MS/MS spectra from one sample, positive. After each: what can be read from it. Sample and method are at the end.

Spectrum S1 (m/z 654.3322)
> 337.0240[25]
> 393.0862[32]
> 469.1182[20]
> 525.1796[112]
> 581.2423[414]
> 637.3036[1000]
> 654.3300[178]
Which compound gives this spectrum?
Tentatively CC(C)(C)c1ccc(OP2(=O)OCC3(CO2)COP(=O)(Oc2ccc(C(C)(C)C)cc2C(C)(C)C)OC3)c(C(C)(C)C)c1 (C33H50O8P2, [M+NH4]+). Confidence 0.63. RT = 161 s.
Peak formulas, by exact mass: 525.1796 C25H35O8P2+ (C8H19N lost); 581.2423 C29H43O8P2+ (C4H11N lost); 637.3036 C33H51O8P2+ (NH3 lost); 654.3300 precursor
Ranked candidates for C33H50O8P2 [M+NH4]+: CC(C)(C)c1ccc(OP2(=O)OCC3(CO2)COP(=O)(Oc2ccc(C(C)(C)C)cc2C(C)(C)C)OC3)c(C(C)(C)C)c1: 63%; not listed: 37%

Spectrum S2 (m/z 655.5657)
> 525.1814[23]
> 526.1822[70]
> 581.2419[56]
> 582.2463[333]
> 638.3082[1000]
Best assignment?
Best ion formula, uncertain: C38H75N2O6+. Another ion of the same compound would help confirm this. Much of the strong signal is not assigned to this ion. RT = 161 s

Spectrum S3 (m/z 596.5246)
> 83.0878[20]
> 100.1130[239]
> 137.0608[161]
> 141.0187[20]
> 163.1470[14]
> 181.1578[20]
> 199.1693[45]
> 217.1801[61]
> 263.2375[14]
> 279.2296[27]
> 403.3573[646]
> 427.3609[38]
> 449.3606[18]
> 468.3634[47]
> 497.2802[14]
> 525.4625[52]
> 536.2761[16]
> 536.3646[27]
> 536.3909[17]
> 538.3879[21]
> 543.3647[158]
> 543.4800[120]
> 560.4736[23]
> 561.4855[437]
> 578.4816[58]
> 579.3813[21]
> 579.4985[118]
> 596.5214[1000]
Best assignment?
Best ion formula, uncertain: C36H70NO5+. Another ion of the same compound would help confirm this. Confidence 0.55. RT = 162 s.
Peak formulas, by exact mass: 137.0608 C8H9O2+; 199.1693 C12H23O2+; 217.1801 C12H25O3+; 543.4800 C36H63O3+ (2 H2O + NH3 lost); 561.4855 C36H65O4+ (H2O + NH3 lost); 579.4985 C36H67O5+ (NH3 lost); 596.5214 precursor

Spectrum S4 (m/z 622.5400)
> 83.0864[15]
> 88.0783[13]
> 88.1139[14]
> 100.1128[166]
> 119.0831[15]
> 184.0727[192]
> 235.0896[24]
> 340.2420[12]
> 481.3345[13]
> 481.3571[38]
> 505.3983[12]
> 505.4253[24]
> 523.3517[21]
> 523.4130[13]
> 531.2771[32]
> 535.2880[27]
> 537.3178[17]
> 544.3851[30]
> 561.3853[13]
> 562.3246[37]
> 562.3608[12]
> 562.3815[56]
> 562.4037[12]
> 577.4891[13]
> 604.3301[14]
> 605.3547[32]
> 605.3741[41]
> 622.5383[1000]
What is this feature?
Low-mass fragments fit 100.1128 C6H14N+, 83.0864 C6H11+. Formula: undetermined. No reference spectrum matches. RT = 163 s

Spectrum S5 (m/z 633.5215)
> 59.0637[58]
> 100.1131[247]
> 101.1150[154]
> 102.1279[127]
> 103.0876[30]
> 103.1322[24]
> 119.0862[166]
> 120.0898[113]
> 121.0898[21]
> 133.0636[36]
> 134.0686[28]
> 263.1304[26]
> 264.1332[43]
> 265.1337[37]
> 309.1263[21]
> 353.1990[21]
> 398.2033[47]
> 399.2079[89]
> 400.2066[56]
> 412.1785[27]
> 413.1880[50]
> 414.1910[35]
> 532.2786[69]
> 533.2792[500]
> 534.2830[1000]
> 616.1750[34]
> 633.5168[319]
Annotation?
Low-mass fragments fit 119.0862 C9H11+, 102.1279 C6H16N+, 100.1131 C6H14N+. Formula: undetermined. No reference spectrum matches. RT = 164 s

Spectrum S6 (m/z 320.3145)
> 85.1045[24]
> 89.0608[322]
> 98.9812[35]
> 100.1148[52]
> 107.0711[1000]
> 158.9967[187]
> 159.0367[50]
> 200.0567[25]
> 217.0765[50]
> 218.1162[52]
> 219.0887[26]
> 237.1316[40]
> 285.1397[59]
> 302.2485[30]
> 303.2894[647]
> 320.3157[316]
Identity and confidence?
Best ion formula, uncertain: C18H42NO3+. A better scan would help confirm this. Confidence 0.73. RT = 165 s.
Peak formulas, by exact mass: 107.0711 C4H11O3+; 303.2894 C18H39O3+ (NH3 lost); 320.3157 precursor
Ranked candidates for C18H38O3 [M+NH4]+: 2-(2-tetradecoxyethoxy)ethanol, CCCCCCCCCCCCCCOCCOCCO: 34%; not listed: 66%

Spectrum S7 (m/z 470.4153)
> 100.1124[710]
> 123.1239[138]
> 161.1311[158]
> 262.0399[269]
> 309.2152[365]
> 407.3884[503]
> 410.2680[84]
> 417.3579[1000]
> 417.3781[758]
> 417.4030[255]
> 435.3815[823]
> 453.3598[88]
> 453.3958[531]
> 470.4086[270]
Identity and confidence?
Neutral losses: H2O + NH3 to 435.3815. Low-mass fragments fit 100.1124 C6H14N+. Formula: undetermined. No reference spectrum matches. RT = 165 s

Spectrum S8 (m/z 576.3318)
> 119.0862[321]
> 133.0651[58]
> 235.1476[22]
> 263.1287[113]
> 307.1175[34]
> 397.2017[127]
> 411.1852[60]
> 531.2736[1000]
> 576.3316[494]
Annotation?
Neutral losses: C2H7N to 531.2736. Low-mass fragments fit 119.0862 C9H11+. Tentative formulas, best first: C35H46NO6+ (93% of fragment height). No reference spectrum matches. RT = 166 s

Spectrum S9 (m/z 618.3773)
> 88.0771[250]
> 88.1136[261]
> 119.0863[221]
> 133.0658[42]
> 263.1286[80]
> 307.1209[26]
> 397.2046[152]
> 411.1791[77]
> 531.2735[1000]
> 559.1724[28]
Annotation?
Low-mass fragments fit 119.0863 C9H11+. Tentative formulas, best first: C38H52NO6+ (66% of fragment height). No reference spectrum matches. RT = 166 s

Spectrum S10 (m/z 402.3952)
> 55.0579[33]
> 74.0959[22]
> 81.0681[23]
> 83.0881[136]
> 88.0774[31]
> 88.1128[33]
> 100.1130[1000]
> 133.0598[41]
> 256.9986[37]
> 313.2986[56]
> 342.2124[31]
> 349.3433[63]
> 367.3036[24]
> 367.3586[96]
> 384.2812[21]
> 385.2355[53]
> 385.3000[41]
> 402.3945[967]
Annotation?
Best ion formula, uncertain: C24H52NO3+. A better scan would help confirm this. Confidence 0.76. RT = 168 s.
Peak formulas, by exact mass: 100.1130 C6H14N+; 367.3586 C24H47O2+ (H2O + NH3 lost); 402.3945 precursor
Ranked candidates: 24-hydroxytetracosanoate, O=C(O)CCCCCCCCCCCCCCCCCCCCCCCO as [M+NH4]+: 11%; CC(C)CN(C)COC(C)CC(OC(C)(C)CCOC(C)C(C)C)C(C)(C)C as [M+H]+: 11%; 5-hydroxytetracosanoic acid, CCCCCCCCCCCCCCCCCCCC(O)CCCC(=O)O as [M+NH4]+: 5%; hydroxytetracosanoate, CCCCCCCCCCCCCCCCCCCCCCC(O)C(=O)O as [M+NH4]+: 3%; not listed: 70%

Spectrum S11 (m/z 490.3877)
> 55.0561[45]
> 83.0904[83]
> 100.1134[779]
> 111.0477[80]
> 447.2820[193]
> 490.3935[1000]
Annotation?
Best ion formula, uncertain: C30H52NO4+. A better scan would help confirm this. RT = 170 s

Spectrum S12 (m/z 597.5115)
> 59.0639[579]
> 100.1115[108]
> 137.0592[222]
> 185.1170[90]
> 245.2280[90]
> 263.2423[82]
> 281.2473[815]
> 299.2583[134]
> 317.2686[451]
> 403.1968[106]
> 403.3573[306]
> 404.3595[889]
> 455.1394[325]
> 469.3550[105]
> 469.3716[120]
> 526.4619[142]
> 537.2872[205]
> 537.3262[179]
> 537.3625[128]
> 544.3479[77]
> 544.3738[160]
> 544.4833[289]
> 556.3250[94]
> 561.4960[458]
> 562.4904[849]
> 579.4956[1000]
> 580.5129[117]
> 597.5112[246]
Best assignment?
Low-mass fragments fit 100.1115 C6H14N+. Formula: undetermined. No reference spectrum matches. RT = 170 s

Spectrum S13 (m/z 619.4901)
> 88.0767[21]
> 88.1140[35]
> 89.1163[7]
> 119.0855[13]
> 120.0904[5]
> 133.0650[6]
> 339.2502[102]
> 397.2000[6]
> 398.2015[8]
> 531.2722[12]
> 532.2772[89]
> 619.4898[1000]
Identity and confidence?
Best ion formula, uncertain: C36H68NaO6+. Another ion of the same compound would help confirm this. RT = 171 s

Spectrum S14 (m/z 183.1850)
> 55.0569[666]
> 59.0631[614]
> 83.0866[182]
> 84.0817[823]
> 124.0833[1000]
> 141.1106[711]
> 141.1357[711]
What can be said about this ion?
Low-mass fragments fit 84.0817 C5H10N+, 83.0866 C6H11+. Commonly read as 84.0817 (lysine or pipecolate immonium), though other structures fit. Formula: undetermined. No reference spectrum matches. RT = 172 s

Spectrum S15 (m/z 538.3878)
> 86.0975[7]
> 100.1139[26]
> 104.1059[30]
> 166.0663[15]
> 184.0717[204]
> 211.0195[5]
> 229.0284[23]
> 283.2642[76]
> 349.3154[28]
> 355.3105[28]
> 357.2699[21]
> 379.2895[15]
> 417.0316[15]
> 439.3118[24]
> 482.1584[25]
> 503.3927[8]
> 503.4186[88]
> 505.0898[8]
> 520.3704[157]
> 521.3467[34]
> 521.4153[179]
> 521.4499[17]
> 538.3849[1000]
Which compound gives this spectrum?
Best ion formula, uncertain: C27H57NO7P+. A better scan would help confirm this. RT = 173 s

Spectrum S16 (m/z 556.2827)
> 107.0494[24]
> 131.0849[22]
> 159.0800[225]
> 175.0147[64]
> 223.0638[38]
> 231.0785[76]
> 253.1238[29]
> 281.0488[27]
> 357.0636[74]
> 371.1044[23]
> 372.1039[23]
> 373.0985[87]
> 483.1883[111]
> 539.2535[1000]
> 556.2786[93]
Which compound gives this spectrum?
Formula: undetermined. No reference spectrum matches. RT = 173 s

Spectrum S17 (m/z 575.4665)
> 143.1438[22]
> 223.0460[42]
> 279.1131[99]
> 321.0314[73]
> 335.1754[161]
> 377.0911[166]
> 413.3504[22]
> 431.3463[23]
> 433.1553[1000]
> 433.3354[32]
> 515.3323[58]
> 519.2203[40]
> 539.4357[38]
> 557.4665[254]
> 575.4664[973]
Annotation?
Best ion formula, uncertain: C36H63O5+. A better scan would help confirm this. RT = 173 s

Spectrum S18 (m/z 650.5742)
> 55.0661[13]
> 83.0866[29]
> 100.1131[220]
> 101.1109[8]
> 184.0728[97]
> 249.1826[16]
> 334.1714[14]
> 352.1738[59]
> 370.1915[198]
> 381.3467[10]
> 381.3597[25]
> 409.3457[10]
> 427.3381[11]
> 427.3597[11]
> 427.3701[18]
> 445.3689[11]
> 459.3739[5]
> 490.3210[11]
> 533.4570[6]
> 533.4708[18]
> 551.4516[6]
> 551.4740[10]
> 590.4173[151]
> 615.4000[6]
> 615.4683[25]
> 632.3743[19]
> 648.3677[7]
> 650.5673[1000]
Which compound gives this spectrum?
Low-mass fragments fit 100.1131 C6H14N+, 83.0866 C6H11+. Formula: undetermined. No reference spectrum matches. RT = 174 s

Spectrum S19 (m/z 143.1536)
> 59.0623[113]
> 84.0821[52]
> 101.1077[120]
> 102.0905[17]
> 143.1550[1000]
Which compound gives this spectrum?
C8H19N2+; most likely C8H18N2 as [M+H]+. No structure assigned. RT = 175 s

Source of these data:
Source: Homo sapiens
Sample metadata: clinical group: healthy control; method: reversed-phase LC-MS, positive mode, QTOF; material: plasma; treatment: rest
Study: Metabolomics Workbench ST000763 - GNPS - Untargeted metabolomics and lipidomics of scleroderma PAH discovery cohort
